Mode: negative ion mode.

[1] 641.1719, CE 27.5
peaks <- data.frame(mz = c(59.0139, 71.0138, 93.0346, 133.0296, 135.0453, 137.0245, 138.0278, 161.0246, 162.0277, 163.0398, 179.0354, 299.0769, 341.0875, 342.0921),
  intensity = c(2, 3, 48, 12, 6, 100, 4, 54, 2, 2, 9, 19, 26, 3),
  label = c(NA, NA, "C6H5O-", "C8H5O2-", "C8H7O2-", "C7H5O3-", NA, "C9H5O3-", NA, NA, "C9H7O4-", NA, NA, NA))
Interpretation: Ion C28H33O17-, likely [M-H]- of C28H34O17; structure open.

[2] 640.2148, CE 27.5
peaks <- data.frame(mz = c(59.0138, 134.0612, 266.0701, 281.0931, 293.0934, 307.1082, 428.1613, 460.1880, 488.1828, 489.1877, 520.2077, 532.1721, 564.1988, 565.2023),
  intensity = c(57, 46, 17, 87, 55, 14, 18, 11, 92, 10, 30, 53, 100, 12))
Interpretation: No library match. Formula: undetermined. By mass alone: 134.0612 C8H8NO-, 59.0138 C2H3O2-.

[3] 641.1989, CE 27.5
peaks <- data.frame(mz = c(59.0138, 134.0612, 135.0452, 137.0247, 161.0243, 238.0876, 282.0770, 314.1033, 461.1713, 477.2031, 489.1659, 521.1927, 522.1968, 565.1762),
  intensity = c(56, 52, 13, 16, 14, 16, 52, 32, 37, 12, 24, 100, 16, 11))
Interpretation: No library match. Formula: undetermined. By mass alone: 59.0138 C2H3O2-.

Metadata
Species named by the depositors: Perilla frutescens
Acquired on: Q Exactive
Data set: Reference metabolome of Perilla frutescens, several tissues, redundant spectra removed
